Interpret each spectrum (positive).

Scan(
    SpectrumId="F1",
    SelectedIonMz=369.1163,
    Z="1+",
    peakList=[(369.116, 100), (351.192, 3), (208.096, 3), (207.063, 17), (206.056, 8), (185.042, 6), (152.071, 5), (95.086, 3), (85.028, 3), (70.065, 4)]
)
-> Mass differences fit C6H10O5 to 207.063. Fragments with one fitting formula: 152.071 C8H10NO2+, 95.086 C7H11+, 85.028 C4H5O2+, 70.065 C4H8N+. Possible markers: 70.065 (proline immonium). No confident formula. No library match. Retention time: 0.7 min.

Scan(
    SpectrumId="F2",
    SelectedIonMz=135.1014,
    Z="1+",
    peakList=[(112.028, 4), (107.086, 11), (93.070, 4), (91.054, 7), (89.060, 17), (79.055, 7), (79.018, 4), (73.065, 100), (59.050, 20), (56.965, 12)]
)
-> Ion C6H15O3+, likely [M+H]+ of C6H14O3; structure open. This scan alone may not settle the call. Retention time: 0.7 min.
Peaks:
- 59.050: C3H7O+ (loss of C3H8O2)
- 73.065: C4H9O+ (loss of C2H6O2)
- 89.060: C4H9O2+ (loss of C2H6O)
Structure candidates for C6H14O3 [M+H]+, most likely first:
- 2-(2-Ethoxyethoxy)ethanol, CCOCCOCCO, p=0.47
- 2-(1-ethoxyethoxy)ethanol, CCOC(C)OCCO, p=0.03
- other, p=0.50

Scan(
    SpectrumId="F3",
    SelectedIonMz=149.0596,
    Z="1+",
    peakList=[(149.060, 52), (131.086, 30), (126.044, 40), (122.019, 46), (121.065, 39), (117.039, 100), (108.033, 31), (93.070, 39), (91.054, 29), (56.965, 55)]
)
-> Ion formula probably C9H9O2+. Retention time: 0.7 min.

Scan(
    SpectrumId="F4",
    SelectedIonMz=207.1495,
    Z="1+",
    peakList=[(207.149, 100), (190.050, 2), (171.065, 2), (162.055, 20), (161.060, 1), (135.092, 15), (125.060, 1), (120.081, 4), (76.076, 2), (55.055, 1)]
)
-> Ion formula probably C12H19N2O+. This spectrum alone may not be enough to confirm it. Retention time: 0.6 min.

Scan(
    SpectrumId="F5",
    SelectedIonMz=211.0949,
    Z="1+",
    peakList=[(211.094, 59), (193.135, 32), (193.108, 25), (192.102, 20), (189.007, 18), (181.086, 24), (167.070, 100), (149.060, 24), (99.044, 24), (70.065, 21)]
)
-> Fragments with one fitting formula: 99.044 C5H7O2+, 70.065 C4H8N+. Possible markers: 70.065 (proline immonium). No confident formula. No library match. Retention time: 0.7 min.

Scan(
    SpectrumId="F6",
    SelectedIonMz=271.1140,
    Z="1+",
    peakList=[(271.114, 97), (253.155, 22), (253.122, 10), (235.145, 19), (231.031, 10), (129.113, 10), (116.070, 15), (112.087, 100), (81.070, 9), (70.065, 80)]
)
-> Fragments with one fitting formula: 129.113 C5H13N4+, 112.087 C5H10N3+, 81.070 C6H9+, 70.065 C4H8N+. Possible markers: 70.065 (proline immonium). No confident formula. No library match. Retention time: 0.7 min.

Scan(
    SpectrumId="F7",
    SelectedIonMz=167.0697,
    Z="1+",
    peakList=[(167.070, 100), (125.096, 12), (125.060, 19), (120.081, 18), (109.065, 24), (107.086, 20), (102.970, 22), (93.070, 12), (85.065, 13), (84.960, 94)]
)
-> Mass differences fit C2H2O to 125.060, C2H2O3 to 93.070. Fragments with one fitting formula: 107.086 C8H11+, 93.070 C7H9+, 85.065 C5H9O+. No confident formula. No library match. Retention time: 0.7 min.

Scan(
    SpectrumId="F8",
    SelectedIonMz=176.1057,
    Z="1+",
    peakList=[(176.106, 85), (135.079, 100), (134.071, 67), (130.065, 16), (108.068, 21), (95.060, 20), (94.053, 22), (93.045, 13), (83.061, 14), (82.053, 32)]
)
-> Fragments with one fitting formula: 134.071 C7H8N3+, 130.065 C9H8N+. Possible markers: 130.065 (indole methylene). No confident formula. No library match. Retention time: 0.4 min.

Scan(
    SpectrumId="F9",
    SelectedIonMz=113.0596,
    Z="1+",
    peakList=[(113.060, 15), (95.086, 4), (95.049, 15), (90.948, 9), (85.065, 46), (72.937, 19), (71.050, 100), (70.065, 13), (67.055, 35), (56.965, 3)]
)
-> Mass differences fit H2O to 95.049, CO to 85.065, C2H2O to 71.050, CH2O2 to 67.055. Fragments with one fitting formula: 85.065 C5H9O+, 71.050 C4H7O+, 67.055 C5H7+. No confident formula. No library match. Retention time: 0.7 min.

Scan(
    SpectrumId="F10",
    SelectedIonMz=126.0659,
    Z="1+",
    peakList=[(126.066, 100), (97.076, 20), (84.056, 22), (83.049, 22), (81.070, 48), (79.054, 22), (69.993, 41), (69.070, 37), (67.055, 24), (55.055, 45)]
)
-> Ion formula C5H8N3O+; adduct and structure open. This scan alone may not settle the call. Retention time: 0.5 min.

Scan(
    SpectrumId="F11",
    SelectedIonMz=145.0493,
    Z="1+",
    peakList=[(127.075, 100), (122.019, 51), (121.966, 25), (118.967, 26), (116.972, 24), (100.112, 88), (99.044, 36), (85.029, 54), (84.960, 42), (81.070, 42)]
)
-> Ion formula probably C6H9O4+. Some main peaks are unassigned, so the spectrum may be mixed. Retention time: 0.5 min.

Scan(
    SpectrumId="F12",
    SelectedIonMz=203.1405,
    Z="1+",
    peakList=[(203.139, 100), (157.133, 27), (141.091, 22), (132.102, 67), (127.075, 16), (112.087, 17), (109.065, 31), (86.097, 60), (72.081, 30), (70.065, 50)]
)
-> Fragments with one fitting formula: 86.097 C5H12N+, 72.081 C4H10N+, 70.065 C4H8N+. Possible markers: 86.097 (leucine or isoleucine immonium), 70.065 (proline immonium). No confident formula. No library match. Retention time: 0.6 min.

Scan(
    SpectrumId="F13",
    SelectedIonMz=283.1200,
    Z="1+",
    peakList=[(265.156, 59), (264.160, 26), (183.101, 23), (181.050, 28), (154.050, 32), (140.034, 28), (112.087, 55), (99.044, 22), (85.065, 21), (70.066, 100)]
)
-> Fragments with one fitting formula: 112.087 C5H10N3+, 99.044 C5H7O2+, 85.065 C5H9O+, 70.066 C4H8N+. Possible markers: 70.066 (proline immonium). No confident formula. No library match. Retention time: 0.7 min.

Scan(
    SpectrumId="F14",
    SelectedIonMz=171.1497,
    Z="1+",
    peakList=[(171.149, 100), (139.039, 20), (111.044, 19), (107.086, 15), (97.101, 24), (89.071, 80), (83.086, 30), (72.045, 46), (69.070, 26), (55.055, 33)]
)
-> Tentatively 3-Cyclohexyl-1,1-dimethylurea, CN(C)C(=O)NC1CCCCC1 (C9H18N2O, [M+H]+). Retention time: 0.4 min.
Peaks:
- 55.055: C4H7+ (loss of C5H12N2O)
- 69.070: C5H9+ (loss of C4H10N2O)
- 72.045: C3H6NO+ (loss of C6H13N)
- 83.086: C6H11+ (loss of C3H8N2O)
- 89.071: C3H9N2O+ (loss of C6H10)
- 97.101: C7H13+ (loss of C2H6N2O)
- 107.086: C8H11+ (loss of CH8N2O)
- 171.149: C9H19N2O+ precursor
Structure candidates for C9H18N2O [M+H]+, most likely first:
- 3-Cyclohexyl-1,1-dimethylurea, CN(C)C(=O)NC1CCCCC1, p=0.52
- other, p=0.48

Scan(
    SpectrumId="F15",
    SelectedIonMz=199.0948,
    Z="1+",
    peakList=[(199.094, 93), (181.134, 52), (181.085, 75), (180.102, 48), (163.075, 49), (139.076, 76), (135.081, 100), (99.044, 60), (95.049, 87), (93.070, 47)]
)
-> Mass differences fit H2O to 181.085. Fragments with one fitting formula: 93.070 C7H9+. No confident formula. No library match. Retention time: 0.6 min.

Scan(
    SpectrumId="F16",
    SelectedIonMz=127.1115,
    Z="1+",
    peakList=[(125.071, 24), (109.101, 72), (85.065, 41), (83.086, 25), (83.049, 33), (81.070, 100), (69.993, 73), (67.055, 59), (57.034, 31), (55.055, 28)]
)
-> Ion C8H15O+, likely [M+H]+ of C8H14O; structure open. Retention time: 0.4 min.
Peaks:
- 55.055: C4H7+ (loss of C4H8O)
- 57.034: C3H5O+ (loss of C5H10)
- 67.055: C5H7+ (loss of C3H8O)
- 81.070: C6H9+ (loss of C2H6O)
- 83.049: C5H7O+ (loss of C3H8)
- 83.086: C6H11+ (loss of C2H4O)
- 85.065: C5H9O+ (loss of C3H6)
- 109.101: C8H13+ (loss of H2O)
Structure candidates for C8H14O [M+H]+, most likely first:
- Oct-1-en-3-one, C=CC(=O)CCCCC, p=0.10
- other, p=0.90

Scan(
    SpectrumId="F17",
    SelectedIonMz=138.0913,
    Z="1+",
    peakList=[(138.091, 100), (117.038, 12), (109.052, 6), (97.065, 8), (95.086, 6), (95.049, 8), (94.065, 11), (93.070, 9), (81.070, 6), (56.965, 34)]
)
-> Ion C8H12NO+, likely [M+H]+ of C8H11NO; structure open. Retention time: 0.7 min.
Peaks:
- 81.070: C6H9+ (loss of C2H3NO)
- 93.070: C7H9+ (loss of CH3NO)
- 94.065: C6H8N+ (loss of C2H4O)
- 95.049: C6H7O+ (loss of C2H5N)
- 95.086: C7H11+ (loss of HNCO)
- 97.065: C6H9O+ (loss of C2H3N)
- 109.052: C6H7NO+•
- 138.091: C8H12NO+ precursor

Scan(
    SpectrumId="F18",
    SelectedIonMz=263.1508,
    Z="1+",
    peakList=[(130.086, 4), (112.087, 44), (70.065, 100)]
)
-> Fragments with one fitting formula: 112.087 C5H10N3+, 70.065 C4H8N+. Possible markers: 70.065 (proline immonium). Tentative formulas, best first: C13H19N4O2+ (score 0.09, explains 90%). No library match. Retention time: 0.6 min.

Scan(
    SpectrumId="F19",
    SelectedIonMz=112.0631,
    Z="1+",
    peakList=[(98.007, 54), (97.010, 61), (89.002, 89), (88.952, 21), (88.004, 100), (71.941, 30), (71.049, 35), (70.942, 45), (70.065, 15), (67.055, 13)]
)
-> Fragments with one fitting formula: 71.049 C4H7O+, 70.065 C4H8N+, 67.055 C5H7+. Possible markers: 70.065 (proline immonium). No confident formula. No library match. Retention time: 0.5 min.

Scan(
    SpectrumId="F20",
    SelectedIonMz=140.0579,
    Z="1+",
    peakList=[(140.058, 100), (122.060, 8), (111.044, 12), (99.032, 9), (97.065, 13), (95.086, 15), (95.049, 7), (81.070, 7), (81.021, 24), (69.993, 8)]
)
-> No confident formula. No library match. Retention time: 0.4 min.

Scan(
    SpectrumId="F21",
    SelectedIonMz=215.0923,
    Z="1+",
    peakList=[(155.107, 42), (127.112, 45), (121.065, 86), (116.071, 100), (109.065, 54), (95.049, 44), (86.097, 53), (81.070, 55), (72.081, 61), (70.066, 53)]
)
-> Fragments with one fitting formula: 155.107 C9H15O2+, 95.049 C6H7O+, 81.070 C6H9+, 72.081 C4H10N+, 70.066 C4H8N+. Possible markers: 70.066 (proline immonium). No confident formula. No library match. Retention time: 0.7 min.

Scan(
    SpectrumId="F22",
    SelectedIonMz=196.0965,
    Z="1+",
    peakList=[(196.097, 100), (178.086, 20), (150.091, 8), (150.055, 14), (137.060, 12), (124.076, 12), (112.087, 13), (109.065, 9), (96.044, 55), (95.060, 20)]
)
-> Ion C10H14NO3+, likely [M+H]+ of C10H13NO3; structure open. Retention time: 0.6 min.
Peaks:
- 96.044: C5H6NO+ (loss of C5H8O2)
- 109.065: C7H9O+ (loss of C3H5NO2)
- 124.076: C7H10NO+ (loss of C3H4O2)
- 137.060: C8H9O2+ (loss of C2H5NO)
- 150.055: C8H8NO2+ (loss of C2H6O)
- 150.091: C9H12NO+ (loss of CH2O2)
- 178.086: C10H12NO2+ (loss of H2O)
- 196.097: C10H14NO3+ precursor

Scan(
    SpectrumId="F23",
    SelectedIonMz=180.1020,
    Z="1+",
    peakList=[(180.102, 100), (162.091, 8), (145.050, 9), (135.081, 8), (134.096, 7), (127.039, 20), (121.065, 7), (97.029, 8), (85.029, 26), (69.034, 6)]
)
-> Mass differences fit H2O to 162.091, CH2O2 to 134.096. Fragments with one fitting formula: 134.096 C9H12N+, 97.029 C5H5O2+, 85.029 C4H5O2+, 69.034 C4H5O+. No confident formula. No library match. Retention time: 0.6 min.

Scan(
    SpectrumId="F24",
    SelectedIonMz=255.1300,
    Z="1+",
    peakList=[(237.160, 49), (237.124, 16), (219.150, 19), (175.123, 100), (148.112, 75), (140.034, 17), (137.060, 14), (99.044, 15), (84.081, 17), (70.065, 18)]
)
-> Fragments with one fitting formula: 84.081 C5H10N+, 70.065 C4H8N+. Possible markers: 84.081 (lysine or pipecolate immonium), 70.065 (proline immonium). No confident formula. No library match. Retention time: 0.7 min.

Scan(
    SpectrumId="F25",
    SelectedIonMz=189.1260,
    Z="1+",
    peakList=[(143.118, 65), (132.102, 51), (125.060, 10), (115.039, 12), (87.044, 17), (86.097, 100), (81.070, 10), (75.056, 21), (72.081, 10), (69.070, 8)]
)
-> Fragments with one fitting formula: 81.070 C6H9+, 69.070 C5H9+. No confident formula. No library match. Retention time: 0.5 min.

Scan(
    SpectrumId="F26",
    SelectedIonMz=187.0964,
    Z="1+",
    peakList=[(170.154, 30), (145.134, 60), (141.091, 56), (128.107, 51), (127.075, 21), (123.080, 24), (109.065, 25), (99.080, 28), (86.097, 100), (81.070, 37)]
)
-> Mass differences fit CH2O2 to 141.091, C2H4O2 to 127.075. Fragments with one fitting formula: 81.070 C6H9+. No confident formula. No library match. Retention time: 0.6 min.

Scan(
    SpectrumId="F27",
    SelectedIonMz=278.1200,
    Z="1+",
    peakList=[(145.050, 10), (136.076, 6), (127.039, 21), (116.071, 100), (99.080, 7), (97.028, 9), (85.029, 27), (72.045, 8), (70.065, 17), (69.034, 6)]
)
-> Fragments with one fitting formula: 116.071 C5H10NO2+, 85.029 C4H5O2+, 72.045 C3H6NO+, 70.065 C4H8N+, 69.034 C4H5O+. Possible markers: 70.065 (proline immonium). No confident formula. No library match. Retention time: 0.6 min.

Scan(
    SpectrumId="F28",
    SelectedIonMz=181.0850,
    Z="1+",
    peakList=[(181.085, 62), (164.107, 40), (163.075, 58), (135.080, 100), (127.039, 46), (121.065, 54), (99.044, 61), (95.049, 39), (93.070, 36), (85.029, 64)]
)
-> Mass differences fit H2O to 163.075, C2H4O2 to 121.065. Fragments with one fitting formula: 93.070 C7H9+, 85.029 C4H5O2+. No confident formula. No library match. Retention time: 0.6 min.

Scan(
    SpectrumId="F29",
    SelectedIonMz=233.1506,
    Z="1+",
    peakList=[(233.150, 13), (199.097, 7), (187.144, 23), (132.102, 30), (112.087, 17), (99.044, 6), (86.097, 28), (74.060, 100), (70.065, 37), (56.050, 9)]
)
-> Ion C10H21N2O4+, likely [M+H]+ of C10H20N2O4; structure open. Likely class: Carboxylic acids and derivatives. Retention time: 0.6 min.
Peaks:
- 56.050: C3H6N+ (loss of C7H15NO4)
- 70.065: C4H8N+ (loss of C6H13NO4)
- 74.060: C3H8NO+ (loss of C7H13NO3)
- 86.097: C5H12N+ (loss of C5H9NO4)
- 99.044: C5H7O2+ (loss of C5H14N2O2)
- 132.102: C6H14NO2+ (loss of C4H7NO2)
- 187.144: C9H19N2O2+ (loss of CH2O2)
- 233.150: C10H21N2O4+ precursor
Structure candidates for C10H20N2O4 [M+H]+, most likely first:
- Threonylleucine, CC(C)CC(NC(=O)C(N)C(C)O)C(=O)O, p=0.30
- Thr-Ile, CCC(C)C(NC(=O)C(N)C(C)O)C(=O)O, p=0.10
- other, p=0.60

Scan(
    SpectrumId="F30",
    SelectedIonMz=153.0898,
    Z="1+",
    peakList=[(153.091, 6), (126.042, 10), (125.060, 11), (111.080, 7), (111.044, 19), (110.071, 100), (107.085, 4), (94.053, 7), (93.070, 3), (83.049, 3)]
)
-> Ion C9H13O2+, likely [M+H]+ of C9H12O2; structure open. Retention time: 0.4 min.

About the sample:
Species: Homo sapiens
Acquired on: Q Exactive
Clinical group: healthy
Method: C18 positive ESI, Q Exactive
Material: feces
Extract: ethanol-water (9:1)
Title: Amerindians UrbanizationGradient
Repository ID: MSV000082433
